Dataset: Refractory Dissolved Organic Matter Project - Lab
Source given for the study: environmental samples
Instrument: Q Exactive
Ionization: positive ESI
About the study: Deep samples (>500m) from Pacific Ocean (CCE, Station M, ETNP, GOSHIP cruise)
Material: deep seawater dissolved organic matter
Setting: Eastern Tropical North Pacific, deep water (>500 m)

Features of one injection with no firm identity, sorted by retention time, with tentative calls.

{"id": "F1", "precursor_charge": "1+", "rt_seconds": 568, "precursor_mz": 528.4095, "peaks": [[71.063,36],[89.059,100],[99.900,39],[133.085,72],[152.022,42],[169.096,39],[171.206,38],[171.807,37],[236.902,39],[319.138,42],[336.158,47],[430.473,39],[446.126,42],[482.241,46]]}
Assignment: Main product ions: 133.085 C6H13O3+, 89.059 C4H9O2+. Best ion formula, uncertain: C26H58NO9+.

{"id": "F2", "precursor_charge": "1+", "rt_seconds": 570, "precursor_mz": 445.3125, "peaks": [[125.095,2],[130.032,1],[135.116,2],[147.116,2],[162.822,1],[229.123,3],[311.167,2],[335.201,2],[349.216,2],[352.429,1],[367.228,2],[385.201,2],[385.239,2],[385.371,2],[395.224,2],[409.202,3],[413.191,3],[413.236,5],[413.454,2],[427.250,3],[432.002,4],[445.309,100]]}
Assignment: Best ion formula, uncertain: C22H46NaO7+. This ion alone may not settle the call.

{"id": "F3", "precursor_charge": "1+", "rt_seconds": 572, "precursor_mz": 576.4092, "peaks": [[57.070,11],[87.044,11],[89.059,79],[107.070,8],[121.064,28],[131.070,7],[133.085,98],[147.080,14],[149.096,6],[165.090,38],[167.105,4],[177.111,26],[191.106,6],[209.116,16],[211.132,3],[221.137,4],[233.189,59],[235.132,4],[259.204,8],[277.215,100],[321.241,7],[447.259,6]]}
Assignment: Fragment formulas: 277.215 C18H29O2+, 133.085 C6H13O3+. Tentatively Anapoe-X-114, CC(C)(C)CC(C)(C)c1ccc(OCCOCCOCCOCCOCCOCCOCCOCCO)cc1 (C30H54O9, [M+NH4]+).
Chance of each structure for C30H54O9 [M+NH4]+: Anapoe-X-114, CC(C)(C)CC(C)(C)c1ccc(OCCOCCOCCOCCOCCOCCOCCOCCO)cc1: 53%; CCCCCCCCc1ccc(OCCOCCOCCOCCOCCOCCOCCOCCO)cc1: 11%; something else: 36%

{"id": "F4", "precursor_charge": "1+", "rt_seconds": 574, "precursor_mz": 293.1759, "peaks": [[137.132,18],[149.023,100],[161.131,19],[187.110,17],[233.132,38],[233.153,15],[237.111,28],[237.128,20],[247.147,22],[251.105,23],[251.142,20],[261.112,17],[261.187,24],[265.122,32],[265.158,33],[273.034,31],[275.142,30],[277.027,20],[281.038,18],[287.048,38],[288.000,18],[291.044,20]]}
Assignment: Neutral losses: C2H4O2 to 233.153. Small ions: 137.132 C10H17+. Formula: undetermined. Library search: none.

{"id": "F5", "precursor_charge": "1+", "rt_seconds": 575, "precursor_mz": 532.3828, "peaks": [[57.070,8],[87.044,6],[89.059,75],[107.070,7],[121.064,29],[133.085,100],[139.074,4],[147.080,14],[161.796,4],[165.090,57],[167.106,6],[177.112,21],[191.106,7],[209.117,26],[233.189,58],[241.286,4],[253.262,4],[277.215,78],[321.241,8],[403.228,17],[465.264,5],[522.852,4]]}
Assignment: [M+NH4]+ of C28H50O8, probably CC(C)(C)CC(C)(C)c1ccc(OCCOCCOCCOCCOCCOCCOCCO)cc1.
Chance of each structure for C28H50O8 [M+NH4]+: CC(C)(C)CC(C)(C)c1ccc(OCCOCCOCCOCCOCCOCCOCCO)cc1: 76%; something else: 24%

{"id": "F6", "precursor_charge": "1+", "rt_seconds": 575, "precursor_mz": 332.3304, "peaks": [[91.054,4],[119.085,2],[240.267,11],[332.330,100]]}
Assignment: Fragments: 240.267 C16H34N+, 119.085 C9H11+, 91.054 C7H7+. Tentatively Benzyl-dimethyl-tetradecylammonium, CCCCCCCCCCCCCC[N+](C)(C)Cc1ccccc1 or a related isomer (C23H42N, [M]+). Likely class: Benzene and substituted derivatives.
Chance of each structure: Benzyl-dimethyl-tetradecylammonium, CCCCCCCCCCCCCC[N+](C)(C)Cc1ccccc1 as [M]+: 51%; N-benzylhexadecan-1-amine, CCCCCCCCCCCCCCCCNCc1ccccc1 as [M+H]+: 4%; N-benzyl-6-methyl-N-(6-methylheptyl)heptan-1-amine, CC(C)CCCCCN(CCCCCC(C)C)Cc1ccccc1 as [M+H]+: 4%; something else: 41%

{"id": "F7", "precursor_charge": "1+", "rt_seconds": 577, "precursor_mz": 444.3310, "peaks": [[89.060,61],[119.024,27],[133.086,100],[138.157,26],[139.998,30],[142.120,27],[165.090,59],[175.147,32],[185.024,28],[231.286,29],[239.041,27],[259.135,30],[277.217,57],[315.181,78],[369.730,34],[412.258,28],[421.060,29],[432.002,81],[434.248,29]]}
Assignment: Fragments: 175.147 C13H19+, 165.090 C10H13O2+. Best ion formula, uncertain: C24H46NO6+.

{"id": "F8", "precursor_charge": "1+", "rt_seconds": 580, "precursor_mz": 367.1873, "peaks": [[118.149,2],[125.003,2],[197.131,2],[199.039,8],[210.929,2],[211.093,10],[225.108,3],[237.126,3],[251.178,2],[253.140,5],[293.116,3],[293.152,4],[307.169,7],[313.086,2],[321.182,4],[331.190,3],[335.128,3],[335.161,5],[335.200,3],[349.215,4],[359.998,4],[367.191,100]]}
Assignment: Neutral losses: CH4O to 335.161, CH2O2 to 321.182. Tentative formulas, best first: C21H28NaO4+, score 0.09. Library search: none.
